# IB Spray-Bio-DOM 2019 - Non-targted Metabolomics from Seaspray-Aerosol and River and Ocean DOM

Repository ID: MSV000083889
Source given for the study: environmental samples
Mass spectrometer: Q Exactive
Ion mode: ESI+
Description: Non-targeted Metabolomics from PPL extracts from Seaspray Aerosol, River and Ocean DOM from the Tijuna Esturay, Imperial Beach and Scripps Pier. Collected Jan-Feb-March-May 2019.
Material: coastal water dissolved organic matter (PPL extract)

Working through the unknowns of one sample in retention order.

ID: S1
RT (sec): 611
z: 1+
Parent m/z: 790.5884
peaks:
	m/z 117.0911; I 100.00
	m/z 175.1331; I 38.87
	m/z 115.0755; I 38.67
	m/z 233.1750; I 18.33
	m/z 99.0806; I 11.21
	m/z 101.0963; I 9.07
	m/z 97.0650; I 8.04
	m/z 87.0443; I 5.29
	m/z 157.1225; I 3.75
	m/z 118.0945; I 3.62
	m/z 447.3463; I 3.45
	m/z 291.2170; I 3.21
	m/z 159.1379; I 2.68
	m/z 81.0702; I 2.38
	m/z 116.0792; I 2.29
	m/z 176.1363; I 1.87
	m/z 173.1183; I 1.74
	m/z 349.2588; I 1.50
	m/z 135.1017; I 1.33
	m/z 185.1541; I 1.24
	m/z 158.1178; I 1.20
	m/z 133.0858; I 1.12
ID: [M+NH4]+ of C39H80O14, probably CC(O)COC(C)COC(C)COC(C)COC(C)COC(C)COC(C)COC(C)COC(C)COC(C)COC(C)COC(C)COC(C)CO.
Peaks:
87.0443 C4H7O2+
97.0650 C6H9O+
99.0806 C6H11O+
101.0963 C6H13O+
115.0755 C6H11O2+
117.0911 C6H13O2+
175.1331 C9H19O3+
233.1750 C12H25O4+
Chance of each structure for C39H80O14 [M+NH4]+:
CC(O)COC(C)COC(C)COC(C)COC(C)COC(C)COC(C)COC(C)COC(C)COC(C)COC(C)COC(C)COC(C)CO, p=76%
none of these, p=24%

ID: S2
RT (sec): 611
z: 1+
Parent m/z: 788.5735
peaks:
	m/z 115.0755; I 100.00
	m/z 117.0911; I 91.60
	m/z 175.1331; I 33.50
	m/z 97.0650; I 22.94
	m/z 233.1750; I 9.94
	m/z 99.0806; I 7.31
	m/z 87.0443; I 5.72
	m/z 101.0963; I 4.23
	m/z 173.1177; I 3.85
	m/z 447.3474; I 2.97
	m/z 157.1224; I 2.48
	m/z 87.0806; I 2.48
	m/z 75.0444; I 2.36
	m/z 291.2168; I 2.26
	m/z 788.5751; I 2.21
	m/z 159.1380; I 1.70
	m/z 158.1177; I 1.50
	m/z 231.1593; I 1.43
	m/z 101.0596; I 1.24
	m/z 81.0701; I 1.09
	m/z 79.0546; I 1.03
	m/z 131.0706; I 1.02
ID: Ion formula probably C39H82NO14+.
Peaks:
87.0443 C4H7O2+
97.0650 C6H9O+
99.0806 C6H11O+
101.0963 C6H13O+
115.0755 C6H11O2+
117.0911 C6H13O2+
175.1331 C9H19O3+
233.1750 C12H25O4+
788.5751 C39H82NO14+ (precursor)
Chance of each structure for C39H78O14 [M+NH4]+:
CC(O)COC(C)COC(C)COC(C)COC(C)COC(C)COC(C)COC(C)COC(C)COC(C)COC(C)COC(C)COCC1CO1 (in silico), p=16%
none of these, p=84%

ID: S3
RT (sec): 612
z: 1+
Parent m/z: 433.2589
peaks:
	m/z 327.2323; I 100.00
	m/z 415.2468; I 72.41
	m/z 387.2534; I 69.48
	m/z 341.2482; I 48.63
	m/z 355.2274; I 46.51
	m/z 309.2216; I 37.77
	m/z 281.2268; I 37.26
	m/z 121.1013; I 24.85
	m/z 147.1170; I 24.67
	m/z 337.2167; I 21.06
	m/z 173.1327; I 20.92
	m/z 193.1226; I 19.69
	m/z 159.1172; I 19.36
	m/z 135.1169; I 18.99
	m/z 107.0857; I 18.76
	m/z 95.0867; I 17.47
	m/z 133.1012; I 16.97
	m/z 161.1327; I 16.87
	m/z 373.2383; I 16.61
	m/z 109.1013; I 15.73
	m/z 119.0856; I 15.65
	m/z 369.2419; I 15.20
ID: C25H37O6+; most likely C25H36O6 as [M+H]+. No structure assigned.
Peaks:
107.0857 C8H11+
109.1013 C8H13+
119.0856 C9H11+
121.1013 C9H13+
135.1169 C10H15+
147.1170 C11H15+
159.1172 C12H15+
161.1327 C12H17+
173.1327 C13H17+
193.1226 C12H17O2+
281.2268 C21H29+
309.2216 C22H29O+
327.2323 C22H31O2+
337.2167 C23H29O2+
341.2482 C23H33O2+
355.2274 C23H31O3+
369.2419 C24H33O3+
373.2383 C23H33O4+
387.2534 C24H35O4+

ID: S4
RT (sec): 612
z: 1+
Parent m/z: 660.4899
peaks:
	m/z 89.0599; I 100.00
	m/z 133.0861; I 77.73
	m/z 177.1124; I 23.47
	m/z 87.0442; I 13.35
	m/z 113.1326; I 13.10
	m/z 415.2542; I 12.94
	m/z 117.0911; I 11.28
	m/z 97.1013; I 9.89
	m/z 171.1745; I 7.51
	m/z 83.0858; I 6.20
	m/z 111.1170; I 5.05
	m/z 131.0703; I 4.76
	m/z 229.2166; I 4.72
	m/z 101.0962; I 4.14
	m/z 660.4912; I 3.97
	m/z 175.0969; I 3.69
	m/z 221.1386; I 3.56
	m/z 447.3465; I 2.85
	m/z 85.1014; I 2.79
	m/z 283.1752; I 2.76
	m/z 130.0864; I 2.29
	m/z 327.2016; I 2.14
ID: Tentatively CCCCCCCCCCOCCOCCOCCOCCOCCOCCOCCOCCOCCOCCOCCO or a related isomer (C32H66O12, [M+NH4]+). Class: Organooxygen compounds.
Peaks:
83.0858 C6H11+
87.0442 C4H7O2+
89.0599 C4H9O2+
97.1013 C7H13+
101.0962 C6H13O+
111.1170 C8H15+
113.1326 C8H17+
117.0911 C6H13O2+
131.0703 C6H11O3+
171.1745 C11H23O+
177.1124 C8H17O4+
229.2166 C14H29O2+
415.2542 C18H39O10+
660.4912 C32H70NO12+ (precursor)
Chance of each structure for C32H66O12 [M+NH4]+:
CCCCCCCCCCOCCOCCOCCOCCOCCOCCOCCOCCOCCOCCOCCO, p=57%
none of these, p=43%

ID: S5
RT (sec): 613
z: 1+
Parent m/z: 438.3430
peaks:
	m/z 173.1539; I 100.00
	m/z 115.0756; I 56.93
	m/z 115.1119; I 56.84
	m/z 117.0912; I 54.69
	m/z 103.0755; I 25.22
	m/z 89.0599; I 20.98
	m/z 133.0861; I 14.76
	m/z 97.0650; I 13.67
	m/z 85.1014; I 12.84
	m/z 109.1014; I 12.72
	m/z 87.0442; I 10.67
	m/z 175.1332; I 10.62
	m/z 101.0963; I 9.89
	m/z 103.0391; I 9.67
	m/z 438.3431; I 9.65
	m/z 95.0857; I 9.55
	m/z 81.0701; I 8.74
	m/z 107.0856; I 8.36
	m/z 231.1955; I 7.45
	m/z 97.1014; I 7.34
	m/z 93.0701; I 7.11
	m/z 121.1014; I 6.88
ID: Ion formula probably C22H48NO7+. This spectrum alone may not be enough to confirm it.
Peaks:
81.0701 C6H9+
85.1014 C6H13+
87.0442 C4H7O2+
89.0599 C4H9O2+
93.0701 C7H9+
95.0857 C7H11+
97.0650 C6H9O+
97.1014 C7H13+
101.0963 C6H13O+
103.0391 C4H7O3+
103.0755 C5H11O2+
107.0856 C8H11+
109.1014 C8H13+
115.0756 C6H11O2+
115.1119 C7H15O+
117.0912 C6H13O2+
121.1014 C9H13+
173.1539 C10H21O2+
175.1332 C9H19O3+
231.1955 C13H27O3+
438.3431 C22H48NO7+ (precursor)
Chance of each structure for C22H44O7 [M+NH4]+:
CCCCCCCCCCCC(=O)OCCOCCOCCOCCOCCO, p=21%
none of these, p=79%

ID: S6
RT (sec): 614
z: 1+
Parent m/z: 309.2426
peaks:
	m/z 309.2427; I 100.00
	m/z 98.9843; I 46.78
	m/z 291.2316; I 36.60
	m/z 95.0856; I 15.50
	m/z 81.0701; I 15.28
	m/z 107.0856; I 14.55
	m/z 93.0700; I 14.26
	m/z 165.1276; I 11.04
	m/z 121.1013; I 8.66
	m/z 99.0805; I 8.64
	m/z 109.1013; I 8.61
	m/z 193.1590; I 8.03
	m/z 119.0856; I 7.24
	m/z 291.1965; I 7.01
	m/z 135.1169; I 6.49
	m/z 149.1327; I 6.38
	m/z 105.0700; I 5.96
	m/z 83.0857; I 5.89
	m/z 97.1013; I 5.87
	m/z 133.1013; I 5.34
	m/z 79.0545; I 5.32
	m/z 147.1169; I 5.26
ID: The ion is C19H33O3+.
Peaks:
79.0545 C6H7+
81.0701 C6H9+
83.0857 C6H11+
93.0700 C7H9+
95.0856 C7H11+
97.1013 C7H13+
99.0805 C6H11O+
105.0700 C8H9+
107.0856 C8H11+
109.1013 C8H13+
119.0856 C9H11+
121.1013 C9H13+
135.1169 C10H15+
147.1169 C11H15+
149.1327 C11H17+
165.1276 C11H17O+
193.1590 C13H21O+
291.2316 C19H31O2+
309.2427 C19H33O3+ (precursor)

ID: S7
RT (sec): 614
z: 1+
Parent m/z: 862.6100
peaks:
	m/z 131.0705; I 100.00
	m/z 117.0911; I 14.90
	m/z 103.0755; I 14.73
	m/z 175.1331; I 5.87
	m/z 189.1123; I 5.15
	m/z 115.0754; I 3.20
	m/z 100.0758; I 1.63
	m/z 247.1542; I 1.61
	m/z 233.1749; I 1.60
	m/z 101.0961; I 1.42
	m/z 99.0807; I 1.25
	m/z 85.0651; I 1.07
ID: Ion formula probably C42H88NO16+.
Peaks:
103.0755 C5H11O2+
117.0911 C6H13O2+
131.0705 C6H11O3+
175.1331 C9H19O3+
189.1123 C9H17O4+
Chance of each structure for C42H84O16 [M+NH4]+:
CC(O)COC(C)COC(C)COC(C)COC(C)COC(C)COC(C)COC(C)COC(C)COC(C)COC(C)COC(C)COC(C)COC(C)C(=O)O (in silico), p=8%
CC(O)COC(C)COC(C)COC(C)COC(C)COC(C)COC(C)COC(C)COC(C)COC(C)COC(C)COC(C)COC(C)COCCC(=O)O, p=5%
none of these, p=87%

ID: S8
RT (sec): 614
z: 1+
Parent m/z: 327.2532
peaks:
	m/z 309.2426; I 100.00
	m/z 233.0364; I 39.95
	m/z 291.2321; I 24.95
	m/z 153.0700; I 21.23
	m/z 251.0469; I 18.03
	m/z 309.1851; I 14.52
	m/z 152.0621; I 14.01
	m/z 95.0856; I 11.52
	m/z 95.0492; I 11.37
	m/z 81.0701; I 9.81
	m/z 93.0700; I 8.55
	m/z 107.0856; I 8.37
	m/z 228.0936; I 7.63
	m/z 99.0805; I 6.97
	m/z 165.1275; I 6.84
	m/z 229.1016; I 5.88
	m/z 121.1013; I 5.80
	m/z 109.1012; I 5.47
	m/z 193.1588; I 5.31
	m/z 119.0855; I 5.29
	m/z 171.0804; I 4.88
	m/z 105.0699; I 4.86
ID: C19H35O4+; most likely C19H34O4 as [M+H]+. No structure assigned.
Peaks:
81.0701 C6H9+
93.0700 C7H9+
95.0492 C6H7O+
95.0856 C7H11+
99.0805 C6H11O+
105.0699 C8H9+
107.0856 C8H11+
109.1012 C8H13+
119.0855 C9H11+
121.1013 C9H13+
165.1275 C11H17O+
193.1588 C13H21O+
291.2321 C19H31O2+
309.2426 C19H33O3+

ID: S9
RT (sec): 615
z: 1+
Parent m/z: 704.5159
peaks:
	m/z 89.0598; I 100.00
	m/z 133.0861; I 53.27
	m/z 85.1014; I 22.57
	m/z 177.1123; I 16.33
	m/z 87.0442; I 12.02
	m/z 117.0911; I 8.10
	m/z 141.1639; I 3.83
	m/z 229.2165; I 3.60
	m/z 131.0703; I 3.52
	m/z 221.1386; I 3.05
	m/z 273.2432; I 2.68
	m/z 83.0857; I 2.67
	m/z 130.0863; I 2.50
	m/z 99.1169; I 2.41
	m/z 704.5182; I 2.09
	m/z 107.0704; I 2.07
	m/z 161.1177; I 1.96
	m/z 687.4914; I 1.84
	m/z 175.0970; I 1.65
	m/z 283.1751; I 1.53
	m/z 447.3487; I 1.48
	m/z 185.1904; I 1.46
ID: Tentatively CCCCCCCCCCOCCOCCOCCOCCOCCOCCOCCOCCOCCOCCOCCOCCO or a related isomer (C34H70O13, [M+NH4]+).
Peaks:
85.1014 C6H13+
87.0442 C4H7O2+
89.0598 C4H9O2+
117.0911 C6H13O2+
177.1123 C8H17O4+
704.5182 C34H74NO13+ (precursor)
Chance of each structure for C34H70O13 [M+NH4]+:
CCCCCCCCCCOCCOCCOCCOCCOCCOCCOCCOCCOCCOCCOCCOCCO, p=54%
none of these, p=46%

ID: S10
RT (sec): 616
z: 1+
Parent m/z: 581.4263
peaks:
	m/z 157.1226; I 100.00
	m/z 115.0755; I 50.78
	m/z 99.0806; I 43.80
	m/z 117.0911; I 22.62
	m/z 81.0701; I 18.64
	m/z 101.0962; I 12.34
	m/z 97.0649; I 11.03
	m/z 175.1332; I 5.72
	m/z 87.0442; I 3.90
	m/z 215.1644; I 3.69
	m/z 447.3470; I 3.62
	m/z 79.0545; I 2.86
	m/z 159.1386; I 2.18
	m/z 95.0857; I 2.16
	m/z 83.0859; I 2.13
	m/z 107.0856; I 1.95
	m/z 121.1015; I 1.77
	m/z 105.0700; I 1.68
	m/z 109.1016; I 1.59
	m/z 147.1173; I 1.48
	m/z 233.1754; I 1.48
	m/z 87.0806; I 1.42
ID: C30H61O10+; most likely C30H60O10 as [M+H]+. No structure assigned.
Peaks:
81.0701 C6H9+
97.0649 C6H9O+
99.0806 C6H11O+
101.0962 C6H13O+
115.0755 C6H11O2+
117.0911 C6H13O2+
157.1226 C9H17O2+
175.1332 C9H19O3+
Chance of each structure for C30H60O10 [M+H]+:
C=CCOCC(C)OCC(C)OCC(C)OCC(C)OCC(C)OCC(C)OCC(C)OCC(C)OCC(C)O (in silico), p=6%
1,5,9,13,17,21,25,29,33,37-decaoxacyclotetracontane, C1COCCCOCCCOCCCOCCCOCCCOCCCOCCCOCCCOCCCOC1, p=5%
none of these, p=89%

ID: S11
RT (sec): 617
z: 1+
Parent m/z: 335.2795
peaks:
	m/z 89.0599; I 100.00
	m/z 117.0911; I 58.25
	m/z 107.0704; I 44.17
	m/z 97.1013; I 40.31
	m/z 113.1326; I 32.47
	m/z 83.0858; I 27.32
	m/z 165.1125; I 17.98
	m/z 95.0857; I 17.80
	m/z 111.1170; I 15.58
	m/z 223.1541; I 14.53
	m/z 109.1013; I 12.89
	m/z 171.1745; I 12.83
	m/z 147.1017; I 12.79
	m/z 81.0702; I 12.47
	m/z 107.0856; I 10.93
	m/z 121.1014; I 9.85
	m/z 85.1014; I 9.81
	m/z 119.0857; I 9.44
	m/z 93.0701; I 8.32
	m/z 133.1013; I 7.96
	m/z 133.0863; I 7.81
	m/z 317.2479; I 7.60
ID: C18H39O5+; most likely C18H38O5 as [M+H]+. No structure assigned.
Peaks:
81.0702 C6H9+
83.0858 C6H11+
85.1014 C6H13+
93.0701 C7H9+
95.0857 C7H11+
97.1013 C7H13+
107.0704 C4H11O3+
107.0856 C8H11+
109.1013 C8H13+
111.1170 C8H15+
113.1326 C8H17+
117.0911 C6H13O2+
119.0857 C9H11+
121.1014 C9H13+
147.1017 C7H15O3+
165.1125 C7H17O4+
171.1745 C11H23O+
223.1541 C10H23O5+

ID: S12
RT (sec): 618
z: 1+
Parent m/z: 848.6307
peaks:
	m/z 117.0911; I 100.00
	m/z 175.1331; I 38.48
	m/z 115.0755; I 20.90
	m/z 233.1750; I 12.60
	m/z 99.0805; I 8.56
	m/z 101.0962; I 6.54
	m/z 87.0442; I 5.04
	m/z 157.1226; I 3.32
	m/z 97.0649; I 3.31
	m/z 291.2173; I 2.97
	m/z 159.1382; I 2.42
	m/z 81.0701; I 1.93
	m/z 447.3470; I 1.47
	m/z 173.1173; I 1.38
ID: [M+NH4]+ of C42H86O15, probably CC(O)COC(C)COC(C)COC(C)COC(C)COC(C)COC(C)COC(C)COC(C)COC(C)COC(C)COC(C)COC(C)COC(C)CO. Class: Organooxygen compounds.
Peaks:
87.0442 C4H7O2+
99.0805 C6H11O+
101.0962 C6H13O+
115.0755 C6H11O2+
117.0911 C6H13O2+
175.1331 C9H19O3+
233.1750 C12H25O4+
Chance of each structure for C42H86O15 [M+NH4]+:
CC(O)COC(C)COC(C)COC(C)COC(C)COC(C)COC(C)COC(C)COC(C)COC(C)COC(C)COC(C)COC(C)COC(C)CO, p=78%
none of these, p=22%

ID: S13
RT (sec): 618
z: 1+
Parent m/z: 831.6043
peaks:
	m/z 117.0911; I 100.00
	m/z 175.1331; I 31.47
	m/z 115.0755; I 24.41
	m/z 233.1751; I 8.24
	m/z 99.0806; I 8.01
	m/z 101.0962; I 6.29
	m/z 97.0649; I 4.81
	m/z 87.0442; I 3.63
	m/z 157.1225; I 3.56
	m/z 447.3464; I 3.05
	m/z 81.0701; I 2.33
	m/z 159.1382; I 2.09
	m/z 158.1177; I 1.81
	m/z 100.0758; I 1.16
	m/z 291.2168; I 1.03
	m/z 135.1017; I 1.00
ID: [M+H]+ of C42H86O15, probably CC(O)COC(C)COC(C)COC(C)COC(C)COC(C)COC(C)COC(C)COC(C)COC(C)COC(C)COC(C)COC(C)COC(C)CO.
Peaks:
97.0649 C6H9O+
99.0806 C6H11O+
101.0962 C6H13O+
115.0755 C6H11O2+
117.0911 C6H13O2+
175.1331 C9H19O3+
233.1751 C12H25O4+
Chance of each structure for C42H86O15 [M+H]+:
CC(O)COC(C)COC(C)COC(C)COC(C)COC(C)COC(C)COC(C)COC(C)COC(C)COC(C)COC(C)COC(C)COC(C)CO, p=74%
OCCCOCCCOCCCOCCCOCCCOCCCOCCCOCCCOCCCOCCCOCCCOCCCOCCCOCCCO, p=3%
none of these, p=23%

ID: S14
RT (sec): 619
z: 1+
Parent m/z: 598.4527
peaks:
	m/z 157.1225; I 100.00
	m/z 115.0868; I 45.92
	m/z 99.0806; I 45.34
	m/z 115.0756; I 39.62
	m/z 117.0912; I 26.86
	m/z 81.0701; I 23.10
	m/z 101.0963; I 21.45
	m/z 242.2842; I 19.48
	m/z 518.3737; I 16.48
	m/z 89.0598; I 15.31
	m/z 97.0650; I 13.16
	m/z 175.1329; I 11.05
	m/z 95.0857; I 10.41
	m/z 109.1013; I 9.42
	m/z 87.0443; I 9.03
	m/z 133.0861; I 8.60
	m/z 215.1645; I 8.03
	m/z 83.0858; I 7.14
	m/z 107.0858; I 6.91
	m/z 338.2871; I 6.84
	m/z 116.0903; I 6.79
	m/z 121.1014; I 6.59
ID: C30H64NO10+; most likely C30H60O10 as [M+NH4]+. No structure assigned.
Peaks:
81.0701 C6H9+
83.0858 C6H11+
87.0443 C4H7O2+
89.0598 C4H9O2+
95.0857 C7H11+
97.0650 C6H9O+
99.0806 C6H11O+
101.0963 C6H13O+
107.0858 C8H11+
109.1013 C8H13+
115.0756 C6H11O2+
117.0912 C6H13O2+
121.1014 C9H13+
157.1225 C9H17O2+
175.1329 C9H19O3+
215.1645 C12H23O3+
242.2842 C16H36N+
Chance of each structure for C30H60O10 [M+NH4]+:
C=CCOCC(C)OCC(C)OCC(C)OCC(C)OCC(C)OCC(C)OCC(C)OCC(C)OCC(C)O (in silico), p=9%
1,5,9,13,17,21,25,29,33,37-decaoxacyclotetracontane, C1COCCCOCCCOCCCOCCCOCCCOCCCOCCCOCCCOCCCOC1, p=5%
C=CCOC(C)COC(C)COC(C)COC(C)COC(C)COC(C)COC(C)COC(C)COC(C)CO (in silico), p=3%
none of these, p=83%

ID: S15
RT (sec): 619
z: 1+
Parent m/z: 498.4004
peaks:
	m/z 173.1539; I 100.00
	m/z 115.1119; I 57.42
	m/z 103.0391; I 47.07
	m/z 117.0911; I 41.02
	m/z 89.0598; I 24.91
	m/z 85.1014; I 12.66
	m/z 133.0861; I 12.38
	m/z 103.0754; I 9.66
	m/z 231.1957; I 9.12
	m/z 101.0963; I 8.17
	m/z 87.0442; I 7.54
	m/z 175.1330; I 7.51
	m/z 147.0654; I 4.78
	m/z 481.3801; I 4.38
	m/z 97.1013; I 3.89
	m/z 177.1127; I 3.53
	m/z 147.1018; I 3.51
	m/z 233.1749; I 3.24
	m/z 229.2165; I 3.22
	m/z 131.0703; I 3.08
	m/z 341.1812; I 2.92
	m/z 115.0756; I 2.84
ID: C25H56NO8+; most likely C25H52O8 as [M+NH4]+. No structure assigned. Class: Organooxygen compounds.
Peaks:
85.1014 C6H13+
87.0442 C4H7O2+
89.0598 C4H9O2+
101.0963 C6H13O+
103.0391 C4H7O3+
103.0754 C5H11O2+
115.1119 C7H15O+
117.0911 C6H13O2+
147.0654 C6H11O4+
173.1539 C10H21O2+
175.1330 C9H19O3+
231.1957 C13H27O3+
